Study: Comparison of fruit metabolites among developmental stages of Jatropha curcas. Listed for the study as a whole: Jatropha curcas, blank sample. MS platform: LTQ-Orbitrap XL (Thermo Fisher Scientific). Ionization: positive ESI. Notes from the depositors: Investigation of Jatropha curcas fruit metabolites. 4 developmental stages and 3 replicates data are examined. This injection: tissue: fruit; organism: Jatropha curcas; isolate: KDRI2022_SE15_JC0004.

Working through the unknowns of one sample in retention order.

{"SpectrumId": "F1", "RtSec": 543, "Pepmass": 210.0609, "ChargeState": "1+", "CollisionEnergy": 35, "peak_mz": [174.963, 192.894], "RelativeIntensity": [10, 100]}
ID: Likely inorganic or metal-containing ion. Estimated probability 0.80.

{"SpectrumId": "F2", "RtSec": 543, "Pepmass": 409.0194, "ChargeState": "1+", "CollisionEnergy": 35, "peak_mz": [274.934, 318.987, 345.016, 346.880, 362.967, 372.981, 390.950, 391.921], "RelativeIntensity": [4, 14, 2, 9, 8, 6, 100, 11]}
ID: Likely inorganic or metal-containing ion. Estimated probability 0.65.

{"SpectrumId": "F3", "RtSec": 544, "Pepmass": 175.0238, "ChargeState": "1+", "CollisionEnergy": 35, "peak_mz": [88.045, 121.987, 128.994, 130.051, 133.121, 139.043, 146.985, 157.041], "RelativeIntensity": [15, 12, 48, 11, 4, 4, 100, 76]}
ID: Likely inorganic or metal-containing ion. This scan alone may not settle the call. Estimated probability 0.78.

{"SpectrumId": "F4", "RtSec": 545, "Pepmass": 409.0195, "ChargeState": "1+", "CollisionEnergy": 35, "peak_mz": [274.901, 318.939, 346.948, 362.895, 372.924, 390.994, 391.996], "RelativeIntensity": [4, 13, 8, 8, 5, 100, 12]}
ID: Likely inorganic or metal-containing ion. This scan alone may not settle the call. Estimated probability 0.78.

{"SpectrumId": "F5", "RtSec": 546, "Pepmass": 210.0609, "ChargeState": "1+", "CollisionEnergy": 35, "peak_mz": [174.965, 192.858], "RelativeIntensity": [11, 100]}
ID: Likely inorganic or metal-containing ion. This scan alone may not settle the call. Estimated probability 0.78.

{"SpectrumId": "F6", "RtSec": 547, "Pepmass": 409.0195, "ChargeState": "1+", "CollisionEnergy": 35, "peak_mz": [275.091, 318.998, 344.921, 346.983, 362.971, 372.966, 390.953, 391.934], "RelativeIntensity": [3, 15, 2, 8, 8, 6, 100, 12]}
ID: Likely inorganic or metal-containing ion. Estimated probability 0.80.

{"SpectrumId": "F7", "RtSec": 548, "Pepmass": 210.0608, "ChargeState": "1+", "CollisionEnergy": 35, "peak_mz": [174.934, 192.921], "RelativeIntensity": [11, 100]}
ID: Likely inorganic or metal-containing ion. This scan alone may not settle the call. Estimated probability 0.78.

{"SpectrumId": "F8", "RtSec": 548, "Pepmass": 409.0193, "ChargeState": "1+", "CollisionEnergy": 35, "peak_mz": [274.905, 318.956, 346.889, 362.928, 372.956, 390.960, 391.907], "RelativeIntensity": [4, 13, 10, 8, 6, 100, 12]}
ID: Likely inorganic or metal-containing ion. This scan alone may not settle the call. Estimated probability 0.78.

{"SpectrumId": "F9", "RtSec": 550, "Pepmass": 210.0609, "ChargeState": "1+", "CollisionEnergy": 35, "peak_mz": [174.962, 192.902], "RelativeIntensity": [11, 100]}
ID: Likely inorganic or metal-containing ion. This scan alone may not settle the call. Estimated probability 0.78.

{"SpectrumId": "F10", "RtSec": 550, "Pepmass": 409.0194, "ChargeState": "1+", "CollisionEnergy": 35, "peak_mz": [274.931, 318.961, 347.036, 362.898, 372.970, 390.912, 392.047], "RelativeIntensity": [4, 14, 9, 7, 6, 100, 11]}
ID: Likely inorganic or metal-containing ion. Estimated probability 0.65.

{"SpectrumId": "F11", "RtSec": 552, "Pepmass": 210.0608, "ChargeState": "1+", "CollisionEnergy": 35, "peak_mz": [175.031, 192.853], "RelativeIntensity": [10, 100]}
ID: Likely inorganic or metal-containing ion. This scan alone may not settle the call. Estimated probability 0.78.

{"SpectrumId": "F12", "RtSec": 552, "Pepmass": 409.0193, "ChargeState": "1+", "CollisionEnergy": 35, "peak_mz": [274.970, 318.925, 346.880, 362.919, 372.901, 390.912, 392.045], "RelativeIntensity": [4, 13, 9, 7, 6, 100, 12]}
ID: Likely inorganic or metal-containing ion. Estimated probability 0.65.

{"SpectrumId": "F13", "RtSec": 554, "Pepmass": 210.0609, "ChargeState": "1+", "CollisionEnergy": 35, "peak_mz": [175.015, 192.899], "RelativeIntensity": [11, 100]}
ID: Likely inorganic or metal-containing ion. This scan alone may not settle the call. Estimated probability 0.78.

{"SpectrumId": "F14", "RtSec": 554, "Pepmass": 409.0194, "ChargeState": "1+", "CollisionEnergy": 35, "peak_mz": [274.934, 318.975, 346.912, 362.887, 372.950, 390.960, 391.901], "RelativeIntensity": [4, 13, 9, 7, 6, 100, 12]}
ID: Likely inorganic or metal-containing ion. Estimated probability 0.80.

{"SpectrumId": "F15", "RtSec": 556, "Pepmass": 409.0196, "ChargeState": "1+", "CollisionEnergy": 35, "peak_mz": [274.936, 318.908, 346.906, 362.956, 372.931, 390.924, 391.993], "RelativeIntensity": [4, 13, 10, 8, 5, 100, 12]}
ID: Likely inorganic or metal-containing ion. This scan alone may not settle the call. Estimated probability 0.78.

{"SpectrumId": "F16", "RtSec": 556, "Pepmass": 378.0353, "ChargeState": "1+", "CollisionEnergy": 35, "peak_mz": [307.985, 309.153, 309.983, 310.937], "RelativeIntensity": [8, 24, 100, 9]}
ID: Likely inorganic or metal-containing ion. Estimated probability 0.80.

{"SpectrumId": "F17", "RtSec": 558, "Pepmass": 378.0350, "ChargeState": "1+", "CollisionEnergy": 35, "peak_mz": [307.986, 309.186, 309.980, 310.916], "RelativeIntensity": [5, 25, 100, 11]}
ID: Likely inorganic or metal-containing ion. Estimated probability 0.80.

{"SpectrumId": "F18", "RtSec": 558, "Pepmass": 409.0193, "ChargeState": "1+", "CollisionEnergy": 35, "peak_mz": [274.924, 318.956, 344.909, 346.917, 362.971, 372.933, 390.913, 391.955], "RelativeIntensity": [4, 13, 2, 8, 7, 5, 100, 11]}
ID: Likely inorganic or metal-containing ion. Estimated probability 0.80.

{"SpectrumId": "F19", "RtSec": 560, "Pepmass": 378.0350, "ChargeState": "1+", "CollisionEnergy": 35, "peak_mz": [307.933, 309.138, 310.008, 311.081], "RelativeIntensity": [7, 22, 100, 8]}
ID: Likely inorganic or metal-containing ion. This scan alone may not settle the call. Estimated probability 0.78.

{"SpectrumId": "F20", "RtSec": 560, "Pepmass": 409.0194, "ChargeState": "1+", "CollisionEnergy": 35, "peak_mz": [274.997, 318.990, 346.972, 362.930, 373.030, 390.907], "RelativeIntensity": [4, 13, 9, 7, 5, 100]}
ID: Likely inorganic or metal-containing ion. This scan alone may not settle the call. Estimated probability 0.78.

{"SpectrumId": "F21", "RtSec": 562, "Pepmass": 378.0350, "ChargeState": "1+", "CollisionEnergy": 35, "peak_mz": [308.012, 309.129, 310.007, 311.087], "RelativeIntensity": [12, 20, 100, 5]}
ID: Likely inorganic or metal-containing ion. This scan alone may not settle the call. Estimated probability 0.78.

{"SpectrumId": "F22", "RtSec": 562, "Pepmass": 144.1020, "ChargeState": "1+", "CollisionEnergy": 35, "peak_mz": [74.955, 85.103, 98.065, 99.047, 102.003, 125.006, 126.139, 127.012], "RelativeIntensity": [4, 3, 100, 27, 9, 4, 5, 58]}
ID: Best ion formula, uncertain: C7H14NO2+. Some main peaks are unassigned, so the spectrum may be mixed.

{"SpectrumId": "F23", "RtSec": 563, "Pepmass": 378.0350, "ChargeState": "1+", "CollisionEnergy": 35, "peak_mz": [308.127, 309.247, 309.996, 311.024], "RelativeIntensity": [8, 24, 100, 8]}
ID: Likely inorganic or metal-containing ion. This scan alone may not settle the call. Estimated probability 0.78.

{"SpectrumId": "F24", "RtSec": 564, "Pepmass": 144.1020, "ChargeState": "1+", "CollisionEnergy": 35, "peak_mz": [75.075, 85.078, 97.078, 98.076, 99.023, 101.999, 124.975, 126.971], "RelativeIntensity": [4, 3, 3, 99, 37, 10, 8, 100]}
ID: Best ion formula, uncertain: C7H14NO2+. Some main peaks are unassigned, so the spectrum may be mixed.

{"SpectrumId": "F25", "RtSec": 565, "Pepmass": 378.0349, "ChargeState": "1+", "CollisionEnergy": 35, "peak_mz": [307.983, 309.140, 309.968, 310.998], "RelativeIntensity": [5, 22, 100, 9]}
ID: Likely inorganic or metal-containing ion. This scan alone may not settle the call. Estimated probability 0.78.
